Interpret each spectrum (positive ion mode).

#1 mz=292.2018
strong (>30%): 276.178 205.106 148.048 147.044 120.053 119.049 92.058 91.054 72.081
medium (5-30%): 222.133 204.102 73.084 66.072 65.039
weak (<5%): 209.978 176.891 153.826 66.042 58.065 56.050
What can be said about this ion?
Likely formula C16H25N3O2 ([M+H]+, ion C16H26N3O2+). This scan alone may not settle the call. Estimated probability 0.92. Observed at 929 s. CE 53.
Possible structures for C16H25N3O2 [M+H]+ (probability): NCCCCNCCCNC(=O)C=Cc1ccc(O)cc1 (in silico), p=0.17 | p-Coumaroyl spermidine, NCCCNCCCCNC(=O)C=Cc1ccc(O)cc1, p=0.12 | other, p=0.71
Fragment ions: 204.102 = C12H14NO2+ | 147.044 = C9H7O2+ | 119.049 = C8H7O+ | 91.054 = C7H7+ | 72.081 = C4H10N+ | 65.039 = C5H5+ | 58.065 = C3H8N+ | 56.050 = C3H6N+

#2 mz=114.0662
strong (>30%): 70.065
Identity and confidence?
The ion is C4H8N3O+. Observed at 986 s. CE 53.

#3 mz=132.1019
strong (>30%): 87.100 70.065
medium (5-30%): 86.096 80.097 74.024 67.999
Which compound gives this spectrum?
The ion is C6H14NO2+. Possibly formed in the source. Much of the strong signal is not assigned to this ion. Observed at 955 s. CE 53.

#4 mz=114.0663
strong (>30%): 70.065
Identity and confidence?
Likely formula C4H7N3O ([M+H]+, ion C4H8N3O+). Observed at 919 s. CE 53.

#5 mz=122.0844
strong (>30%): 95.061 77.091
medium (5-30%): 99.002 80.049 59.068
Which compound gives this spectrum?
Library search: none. No formula scored well. By mass alone: 95.061 C5H7N2+, 80.049 C5H6N+. Observed at 997 s. CE 53.

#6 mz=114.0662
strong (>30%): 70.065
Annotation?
The ion is C4H8N3O+. Observed at 964 s. CE 53.

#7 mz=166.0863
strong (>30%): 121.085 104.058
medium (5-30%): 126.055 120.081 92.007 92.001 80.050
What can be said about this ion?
The ion is C9H12NO2+. Much of the strong signal is not assigned to this ion. Observed at 929 s. CE 53.

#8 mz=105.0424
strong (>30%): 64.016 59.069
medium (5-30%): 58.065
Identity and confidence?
Best ion formula, uncertain: C4H6N2Na+. Another ion of the same compound would help confirm this. Estimated probability 0.90. Observed at 932 s. CE 53.
Fragment ions: 64.016 = C2H3NNa+

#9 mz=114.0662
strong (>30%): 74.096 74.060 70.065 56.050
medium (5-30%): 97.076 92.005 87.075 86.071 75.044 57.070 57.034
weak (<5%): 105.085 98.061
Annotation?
The ion is C4H8N3O+. This scan alone may not settle the call. Observed at 980 s. CE 53.

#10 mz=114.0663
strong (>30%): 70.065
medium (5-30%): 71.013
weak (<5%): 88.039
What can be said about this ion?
Likely formula C4H7N3O ([M+H]+, ion C4H8N3O+). Observed at 941 s. CE 53.

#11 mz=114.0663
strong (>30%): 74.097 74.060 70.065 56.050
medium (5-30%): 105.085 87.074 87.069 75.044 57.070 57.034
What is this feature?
The ion is C4H8N3O+. This scan alone may not settle the call. Observed at 935 s. CE 53.

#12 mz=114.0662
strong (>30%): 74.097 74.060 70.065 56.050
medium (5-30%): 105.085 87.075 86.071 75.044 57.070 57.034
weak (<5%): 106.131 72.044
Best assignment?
The ion is C4H8N3O+. This scan alone may not settle the call. Observed at 957 s. CE 53.

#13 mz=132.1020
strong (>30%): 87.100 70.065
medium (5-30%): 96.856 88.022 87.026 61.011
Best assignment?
Likely formula C6H13NO2 ([M+H]+, ion C6H14NO2+). Much of the strong signal is not assigned to this ion. Observed at 977 s. CE 53.

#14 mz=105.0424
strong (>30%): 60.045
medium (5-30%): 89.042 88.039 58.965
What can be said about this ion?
Best ion formula, uncertain: C4H6N2Na+. This scan alone may not settle the call. Much of the strong signal is not assigned to this ion. Observed at 994 s. CE 53.

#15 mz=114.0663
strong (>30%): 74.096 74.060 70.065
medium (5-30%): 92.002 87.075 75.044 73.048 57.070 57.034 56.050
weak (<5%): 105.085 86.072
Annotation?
The ion is C4H8N3O+. This scan alone may not settle the call. Observed at 1002 s. CE 53.

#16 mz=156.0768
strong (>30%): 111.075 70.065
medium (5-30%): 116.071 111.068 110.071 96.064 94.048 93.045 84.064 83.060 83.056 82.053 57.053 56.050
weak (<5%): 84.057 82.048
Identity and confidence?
The ion is C6H10N3O2+. Much of the strong signal is not assigned to this ion. Observed at 964 s. CE 53.

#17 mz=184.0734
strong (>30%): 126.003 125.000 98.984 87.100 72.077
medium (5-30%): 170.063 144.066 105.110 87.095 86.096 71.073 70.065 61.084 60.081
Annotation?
The ion is C5H15NO4P+. Much of the strong signal is not assigned to this ion. Observed at 916 s. CE 53.

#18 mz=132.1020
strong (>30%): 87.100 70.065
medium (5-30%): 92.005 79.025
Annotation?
The ion is C6H14NO2+. Much of the strong signal is not assigned to this ion. Observed at 932 s. CE 53.

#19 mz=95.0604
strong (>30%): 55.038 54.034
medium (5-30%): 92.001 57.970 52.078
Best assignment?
The ion is C5H7N2+. This scan alone may not settle the call. Much of the strong signal is not assigned to this ion. Observed at 942 s. CE 53.

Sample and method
Acquired on: Thermo Q Exactive Orbitrap
Preparation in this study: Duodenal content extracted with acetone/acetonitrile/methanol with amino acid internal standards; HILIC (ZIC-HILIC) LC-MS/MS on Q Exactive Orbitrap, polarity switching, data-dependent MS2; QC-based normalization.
This injection: run type: pooled QC; treatment group: Quality Control; material: Duodenum; chromatography: HILIC; Merck SeQuant ZIC-HILIC (150 x 2.1 mm, 5 µm); sample source: Quality Control
Title: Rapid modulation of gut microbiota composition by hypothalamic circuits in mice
